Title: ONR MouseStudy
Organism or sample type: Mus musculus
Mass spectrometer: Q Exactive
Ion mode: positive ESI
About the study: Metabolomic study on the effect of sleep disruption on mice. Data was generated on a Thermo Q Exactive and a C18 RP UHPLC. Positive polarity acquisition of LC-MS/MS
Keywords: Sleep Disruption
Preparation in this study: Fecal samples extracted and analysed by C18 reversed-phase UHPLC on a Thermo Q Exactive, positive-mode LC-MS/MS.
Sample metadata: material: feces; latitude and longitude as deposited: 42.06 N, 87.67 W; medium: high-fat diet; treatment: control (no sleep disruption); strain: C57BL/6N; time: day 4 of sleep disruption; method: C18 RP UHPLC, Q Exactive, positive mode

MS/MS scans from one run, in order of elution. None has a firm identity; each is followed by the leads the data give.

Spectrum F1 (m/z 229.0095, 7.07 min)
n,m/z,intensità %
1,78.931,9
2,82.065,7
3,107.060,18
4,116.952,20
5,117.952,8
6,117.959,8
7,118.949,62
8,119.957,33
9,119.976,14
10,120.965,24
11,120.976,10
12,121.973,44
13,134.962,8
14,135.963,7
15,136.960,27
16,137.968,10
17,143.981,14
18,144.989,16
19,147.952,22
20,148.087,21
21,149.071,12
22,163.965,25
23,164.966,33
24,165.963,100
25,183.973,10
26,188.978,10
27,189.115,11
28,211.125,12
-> Reads as inorganic or metal-containing ion. Estimated probability 0.80.

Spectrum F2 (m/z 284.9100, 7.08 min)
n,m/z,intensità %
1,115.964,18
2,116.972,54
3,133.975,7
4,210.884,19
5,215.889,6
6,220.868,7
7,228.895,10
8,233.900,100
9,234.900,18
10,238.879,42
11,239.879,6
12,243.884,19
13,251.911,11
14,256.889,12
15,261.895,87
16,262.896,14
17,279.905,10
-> Reads as inorganic or metal-containing ion. Estimated probability 0.80.

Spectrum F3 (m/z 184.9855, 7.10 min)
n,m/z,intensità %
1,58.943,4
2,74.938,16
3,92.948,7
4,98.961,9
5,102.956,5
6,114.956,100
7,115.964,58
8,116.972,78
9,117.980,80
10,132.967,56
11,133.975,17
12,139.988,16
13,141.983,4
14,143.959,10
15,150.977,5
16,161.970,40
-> Reads as inorganic or metal-containing ion. Estimated probability 0.80.

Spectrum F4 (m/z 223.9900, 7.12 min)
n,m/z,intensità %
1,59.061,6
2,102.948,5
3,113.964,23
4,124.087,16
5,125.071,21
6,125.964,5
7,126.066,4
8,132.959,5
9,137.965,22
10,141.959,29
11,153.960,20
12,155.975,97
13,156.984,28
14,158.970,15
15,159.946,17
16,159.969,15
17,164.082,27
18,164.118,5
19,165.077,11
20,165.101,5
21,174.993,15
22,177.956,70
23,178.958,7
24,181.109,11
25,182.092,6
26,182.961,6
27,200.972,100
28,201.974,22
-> Reads as inorganic or metal-containing ion. Estimated probability 0.80.

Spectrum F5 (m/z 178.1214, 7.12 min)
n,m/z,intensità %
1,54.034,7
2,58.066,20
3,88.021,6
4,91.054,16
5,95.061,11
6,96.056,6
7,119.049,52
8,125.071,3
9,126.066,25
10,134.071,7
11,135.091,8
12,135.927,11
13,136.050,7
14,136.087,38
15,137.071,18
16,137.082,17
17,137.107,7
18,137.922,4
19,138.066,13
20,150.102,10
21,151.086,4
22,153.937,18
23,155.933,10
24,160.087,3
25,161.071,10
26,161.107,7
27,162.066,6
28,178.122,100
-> Best ion formula, uncertain: C11H16NO+.

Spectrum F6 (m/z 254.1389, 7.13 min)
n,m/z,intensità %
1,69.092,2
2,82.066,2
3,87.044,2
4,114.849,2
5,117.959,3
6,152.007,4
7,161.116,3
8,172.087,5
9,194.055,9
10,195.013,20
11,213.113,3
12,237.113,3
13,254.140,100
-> Losses from the precursor: NH3 to 237.113. Fragments with one fitting formula: 87.044 C4H7O2+, 82.066 C5H8N+.

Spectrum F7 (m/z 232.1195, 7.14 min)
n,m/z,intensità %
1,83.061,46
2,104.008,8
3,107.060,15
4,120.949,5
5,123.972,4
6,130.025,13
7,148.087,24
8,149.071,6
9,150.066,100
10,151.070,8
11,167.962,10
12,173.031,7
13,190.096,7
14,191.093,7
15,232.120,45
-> C11H14N5O+; most likely C11H13N5O as [M+H]+. No structure assigned. Estimated probability 0.84.
Assigned peaks: 83.061: C4H7N2+ (C7H7N3O lost); 107.060: C6H7N2+ (C5H7N3O lost); 148.087: C8H10N3+ (C3H4N2O lost); 149.071: C8H9N2O+ (C3H5N3 lost); 150.066: C7H8N3O+ (C4H6N2 lost); 191.093: C9H11N4O+ (C2H3N lost); 232.120: C11H14N5O+ precursor

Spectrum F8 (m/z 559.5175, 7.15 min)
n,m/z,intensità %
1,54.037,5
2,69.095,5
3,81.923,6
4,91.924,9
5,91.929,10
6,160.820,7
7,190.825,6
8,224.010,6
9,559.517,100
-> Ion formula C34H68N2NaO2+; adduct and structure open. This ion alone may not settle the call.

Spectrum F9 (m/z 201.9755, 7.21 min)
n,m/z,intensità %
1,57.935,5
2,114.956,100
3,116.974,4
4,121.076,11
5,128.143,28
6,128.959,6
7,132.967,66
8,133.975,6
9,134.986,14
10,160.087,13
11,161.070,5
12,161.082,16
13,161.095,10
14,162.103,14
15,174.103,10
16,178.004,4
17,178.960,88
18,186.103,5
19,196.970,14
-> Reads as inorganic or metal-containing ion. Estimated probability 0.80.

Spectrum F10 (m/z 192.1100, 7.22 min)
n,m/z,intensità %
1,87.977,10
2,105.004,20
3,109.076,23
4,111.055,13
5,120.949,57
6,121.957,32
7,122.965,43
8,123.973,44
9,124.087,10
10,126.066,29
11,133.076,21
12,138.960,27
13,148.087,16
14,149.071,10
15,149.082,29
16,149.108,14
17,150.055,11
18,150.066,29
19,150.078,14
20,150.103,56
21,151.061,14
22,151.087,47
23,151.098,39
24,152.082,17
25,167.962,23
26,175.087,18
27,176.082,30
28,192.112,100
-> Fragments with one fitting formula: 124.087 C6H10N3+, 111.055 C5H7N2O+, 109.076 C6H9N2+.

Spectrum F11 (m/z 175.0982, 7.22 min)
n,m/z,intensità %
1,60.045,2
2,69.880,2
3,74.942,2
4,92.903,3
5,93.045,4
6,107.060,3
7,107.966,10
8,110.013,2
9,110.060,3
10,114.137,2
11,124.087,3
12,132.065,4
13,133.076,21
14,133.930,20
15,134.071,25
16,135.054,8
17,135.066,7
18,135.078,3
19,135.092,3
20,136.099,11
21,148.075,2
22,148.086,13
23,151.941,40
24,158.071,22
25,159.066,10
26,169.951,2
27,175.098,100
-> Best ion formula, uncertain: C9H11N4+. Estimated probability 0.58.
Assigned peaks: 93.045: C5H5N2+ (C4H6N2 lost); 107.060: C6H7N2+ (C3H4N2 lost); 133.076: C8H9N2+ (CH2N2 lost); 134.071: C7H8N3+ (C2H3N lost); 135.066: C6H7N4+ (C3H4 lost); 135.092: C8H11N2+ (CN2 lost); 148.086: C8H10N3+ (HCN lost); 158.071: C9H8N3+ (NH3 lost); 159.066: C8H7N4+ (CH4 lost); 175.098: C9H11N4+ precursor

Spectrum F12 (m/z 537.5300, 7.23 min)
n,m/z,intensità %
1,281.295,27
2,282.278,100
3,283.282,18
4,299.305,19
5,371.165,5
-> Tentatively N-[2-(hexadecanoylamino)ethyl]hexadecanamide, CCCCCCCCCCCCCCCC(=O)NCCNC(=O)CCCCCCCCCCCCCCC or a related isomer (C34H68N2O2, [M+H]+). Estimated probability 0.68.
Chance of each structure for C34H68N2O2 [M+H]+: 0.68 N-[2-(hexadecanoylamino)ethyl]hexadecanamide, CCCCCCCCCCCCCCCC(=O)NCCNC(=O)CCCCCCCCCCCCCCC; 0.32 something else
Assigned peaks: 281.295: C18H37N2+; 282.278: C18H36NO+; 299.305: C18H39N2O+

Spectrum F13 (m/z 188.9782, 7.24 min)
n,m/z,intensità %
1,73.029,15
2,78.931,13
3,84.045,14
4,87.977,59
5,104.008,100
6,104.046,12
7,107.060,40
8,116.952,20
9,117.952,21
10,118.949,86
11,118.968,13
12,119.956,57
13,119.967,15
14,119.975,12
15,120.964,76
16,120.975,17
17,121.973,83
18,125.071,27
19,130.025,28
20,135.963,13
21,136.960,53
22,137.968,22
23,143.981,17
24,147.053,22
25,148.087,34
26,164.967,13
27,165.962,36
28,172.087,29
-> Reads as inorganic or metal-containing ion. Estimated probability 0.80.

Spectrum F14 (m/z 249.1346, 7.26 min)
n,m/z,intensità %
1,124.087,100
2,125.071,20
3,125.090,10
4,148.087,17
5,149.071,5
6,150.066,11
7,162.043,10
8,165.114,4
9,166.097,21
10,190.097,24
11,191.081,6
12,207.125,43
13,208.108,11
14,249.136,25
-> Losses from the precursor: C2H2O to 207.125. Fragments with one fitting formula: 166.097 C8H12N3O+. Tentative formulas, best first: C12H17N4O2+ (score 0.49, explains 85%). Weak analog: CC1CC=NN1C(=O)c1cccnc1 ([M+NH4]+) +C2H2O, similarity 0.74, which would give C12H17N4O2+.

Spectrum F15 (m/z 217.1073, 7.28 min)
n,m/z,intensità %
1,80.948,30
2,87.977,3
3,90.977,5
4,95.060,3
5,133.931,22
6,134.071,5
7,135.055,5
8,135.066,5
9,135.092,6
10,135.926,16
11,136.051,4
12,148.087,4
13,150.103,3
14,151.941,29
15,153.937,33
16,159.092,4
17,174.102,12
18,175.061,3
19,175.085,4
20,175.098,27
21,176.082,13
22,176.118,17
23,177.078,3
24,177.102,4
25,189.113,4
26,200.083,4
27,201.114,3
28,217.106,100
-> Losses from the precursor: CO to 189.113, HNCO to 174.102. Fragments with one fitting formula: 159.092 C10H11N2+, 95.060 C5H7N2+.

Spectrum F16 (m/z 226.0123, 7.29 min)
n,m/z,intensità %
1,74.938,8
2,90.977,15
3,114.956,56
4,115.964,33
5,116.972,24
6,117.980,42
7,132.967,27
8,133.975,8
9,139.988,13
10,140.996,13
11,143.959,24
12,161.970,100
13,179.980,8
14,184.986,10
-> Reads as inorganic or metal-containing ion. Estimated probability 0.80.

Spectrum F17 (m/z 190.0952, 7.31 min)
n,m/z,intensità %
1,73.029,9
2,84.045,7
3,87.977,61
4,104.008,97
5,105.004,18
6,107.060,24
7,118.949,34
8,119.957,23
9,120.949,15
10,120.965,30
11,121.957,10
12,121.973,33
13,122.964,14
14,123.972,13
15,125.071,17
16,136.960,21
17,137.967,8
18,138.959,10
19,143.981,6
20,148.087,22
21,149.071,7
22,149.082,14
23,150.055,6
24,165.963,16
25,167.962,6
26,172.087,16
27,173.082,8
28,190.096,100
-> Fragments with one fitting formula: 107.060 C6H7N2+, 84.045 C4H6NO+.

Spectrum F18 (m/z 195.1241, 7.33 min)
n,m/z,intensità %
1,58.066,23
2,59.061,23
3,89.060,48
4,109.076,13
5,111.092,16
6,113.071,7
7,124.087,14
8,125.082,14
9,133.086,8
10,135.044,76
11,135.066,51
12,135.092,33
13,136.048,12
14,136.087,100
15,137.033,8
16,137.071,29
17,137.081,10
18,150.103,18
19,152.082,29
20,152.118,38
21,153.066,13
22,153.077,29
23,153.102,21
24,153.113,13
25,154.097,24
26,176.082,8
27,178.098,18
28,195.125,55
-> Best ion formula, uncertain: C9H15N4O+. This scan alone may not settle the call. Estimated probability 0.65.
Assigned peaks: 58.066: C3H8N+ (C6H7N3O lost); 59.061: C2H7N2+ (C7H8N2O lost); 109.076: C6H9N2+ (C3H6N2O lost); 111.092: C6H11N2+ (C3H4N2O lost); 113.071: C5H9N2O+ (C4H6N2 lost); 124.087: C6H10N3+ (C3H5NO lost); 125.082: C5H9N4+ (C4H6O lost); 135.066: C6H7N4+ (C3H8O lost); 135.092: C8H11N2+ (CH4N2O lost); 136.087: C7H10N3+ (C2H5NO lost); 137.071: C7H9N2O+ (C2H6N2 lost); 137.081: C6H9N4+ (C3H6O lost); 150.103: C8H12N3+ (CH3NO lost); 152.082: C7H10N3O+ (C2H5N lost); 152.118: C8H14N3+ (HNCO lost); 153.077: C6H9N4O+ (C3H6 lost); 153.102: C8H13N2O+ (CH2N2 lost); 153.113: C7H13N4+ (C2H2O lost); 154.097: C7H12N3O+ (C2H3N lost); 178.098: C9H12N3O+ (NH3 lost); 195.125: C9H15N4O+ precursor

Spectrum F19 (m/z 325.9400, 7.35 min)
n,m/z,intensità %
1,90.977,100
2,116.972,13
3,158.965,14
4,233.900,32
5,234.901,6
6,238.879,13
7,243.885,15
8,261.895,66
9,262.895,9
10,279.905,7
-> Reads as inorganic or metal-containing ion. Estimated probability 0.80.
